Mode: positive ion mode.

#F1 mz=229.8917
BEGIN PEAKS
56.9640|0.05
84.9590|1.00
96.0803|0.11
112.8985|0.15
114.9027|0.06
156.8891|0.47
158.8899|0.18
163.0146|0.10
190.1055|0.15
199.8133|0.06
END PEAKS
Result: Reads as inorganic or metal-containing ion. Confidence 0.80. Elutes at 26.0 min.

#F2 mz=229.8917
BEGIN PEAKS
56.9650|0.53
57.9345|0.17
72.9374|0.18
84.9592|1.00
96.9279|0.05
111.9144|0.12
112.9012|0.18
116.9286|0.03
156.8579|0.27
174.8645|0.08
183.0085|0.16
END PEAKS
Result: Reads as inorganic or metal-containing ion. Confidence 0.80. Elutes at 25.9 min.

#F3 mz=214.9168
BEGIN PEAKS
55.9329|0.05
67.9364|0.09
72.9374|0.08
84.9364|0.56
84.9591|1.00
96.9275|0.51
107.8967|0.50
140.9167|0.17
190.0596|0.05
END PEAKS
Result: Reads as inorganic or metal-containing ion. Confidence 0.80. Elutes at 25.9 min.

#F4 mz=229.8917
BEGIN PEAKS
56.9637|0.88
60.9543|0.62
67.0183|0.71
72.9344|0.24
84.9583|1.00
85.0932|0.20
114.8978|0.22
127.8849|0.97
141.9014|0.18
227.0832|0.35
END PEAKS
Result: Reads as inorganic or metal-containing ion. Confidence 0.65. Elutes at 25.9 min.

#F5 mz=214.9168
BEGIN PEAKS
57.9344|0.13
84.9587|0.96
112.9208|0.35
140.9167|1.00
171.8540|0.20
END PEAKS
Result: Ion formula probably C3H2Cl2N2O3P+. Much of the strong signal is not assigned to this ion. Elutes at 25.9 min.

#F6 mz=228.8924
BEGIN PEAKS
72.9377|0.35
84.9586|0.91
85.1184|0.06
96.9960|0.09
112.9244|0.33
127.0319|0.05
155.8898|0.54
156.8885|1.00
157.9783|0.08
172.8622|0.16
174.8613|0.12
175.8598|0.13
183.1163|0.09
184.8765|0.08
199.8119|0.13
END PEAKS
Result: Reads as inorganic or metal-containing ion. Confidence 0.65. Elutes at 25.9 min.

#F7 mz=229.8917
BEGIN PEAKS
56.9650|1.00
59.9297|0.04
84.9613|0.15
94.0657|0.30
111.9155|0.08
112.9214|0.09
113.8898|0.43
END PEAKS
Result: Reads as inorganic or metal-containing ion. Confidence 0.65. Elutes at 25.9 min.

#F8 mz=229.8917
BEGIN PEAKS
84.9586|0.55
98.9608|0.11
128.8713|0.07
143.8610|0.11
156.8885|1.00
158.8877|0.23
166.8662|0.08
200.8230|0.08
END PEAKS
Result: Reads as inorganic or metal-containing ion. Confidence 0.80. Elutes at 25.9 min.

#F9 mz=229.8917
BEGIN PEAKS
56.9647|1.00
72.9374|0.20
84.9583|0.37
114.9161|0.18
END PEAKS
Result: Reads as inorganic or metal-containing ion. Confidence 0.80. Elutes at 26.0 min.

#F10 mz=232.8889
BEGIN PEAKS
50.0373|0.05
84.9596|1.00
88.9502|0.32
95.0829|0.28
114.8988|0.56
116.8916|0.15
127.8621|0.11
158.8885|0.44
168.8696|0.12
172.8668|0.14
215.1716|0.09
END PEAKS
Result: Reads as inorganic or metal-containing ion. Confidence 0.65. Elutes at 25.9 min.

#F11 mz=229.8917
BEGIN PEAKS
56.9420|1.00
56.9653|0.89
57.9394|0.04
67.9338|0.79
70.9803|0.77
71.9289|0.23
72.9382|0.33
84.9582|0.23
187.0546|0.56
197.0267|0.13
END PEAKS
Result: Reads as inorganic or metal-containing ion. Confidence 0.65. Elutes at 26.0 min.

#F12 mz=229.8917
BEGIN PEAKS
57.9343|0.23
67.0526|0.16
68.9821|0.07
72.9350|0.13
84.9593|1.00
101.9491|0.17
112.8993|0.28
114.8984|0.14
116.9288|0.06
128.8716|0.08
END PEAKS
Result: Reads as inorganic or metal-containing ion. Confidence 0.65. Elutes at 25.9 min.

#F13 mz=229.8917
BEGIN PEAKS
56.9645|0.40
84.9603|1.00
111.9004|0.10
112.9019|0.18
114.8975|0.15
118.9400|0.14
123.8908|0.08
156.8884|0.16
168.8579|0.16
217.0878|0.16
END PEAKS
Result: Reads as inorganic or metal-containing ion. Confidence 0.80. Elutes at 26.0 min.

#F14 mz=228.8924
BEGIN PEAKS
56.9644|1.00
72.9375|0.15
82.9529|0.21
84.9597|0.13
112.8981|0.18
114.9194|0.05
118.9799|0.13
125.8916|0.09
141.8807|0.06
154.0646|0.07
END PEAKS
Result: Reads as inorganic or metal-containing ion. Confidence 0.65. Elutes at 26.0 min.

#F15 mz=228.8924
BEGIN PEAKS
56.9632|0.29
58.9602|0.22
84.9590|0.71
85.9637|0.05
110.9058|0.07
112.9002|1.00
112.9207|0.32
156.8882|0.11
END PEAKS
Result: Reads as inorganic or metal-containing ion. Confidence 0.80. Elutes at 26.0 min.

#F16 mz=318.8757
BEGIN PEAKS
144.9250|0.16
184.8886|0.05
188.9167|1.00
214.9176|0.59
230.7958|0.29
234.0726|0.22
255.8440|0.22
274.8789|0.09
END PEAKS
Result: Reads as inorganic or metal-containing ion. Confidence 0.65. Elutes at 26.0 min.

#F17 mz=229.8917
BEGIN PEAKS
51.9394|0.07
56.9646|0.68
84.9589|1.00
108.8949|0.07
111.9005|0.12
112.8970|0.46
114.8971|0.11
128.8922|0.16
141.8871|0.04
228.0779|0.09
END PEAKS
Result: Reads as inorganic or metal-containing ion. Confidence 0.80. Elutes at 26.0 min.

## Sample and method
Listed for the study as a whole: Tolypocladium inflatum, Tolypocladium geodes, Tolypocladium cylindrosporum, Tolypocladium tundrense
Instrument: 6545 Q-TOF LC/MS
Preparation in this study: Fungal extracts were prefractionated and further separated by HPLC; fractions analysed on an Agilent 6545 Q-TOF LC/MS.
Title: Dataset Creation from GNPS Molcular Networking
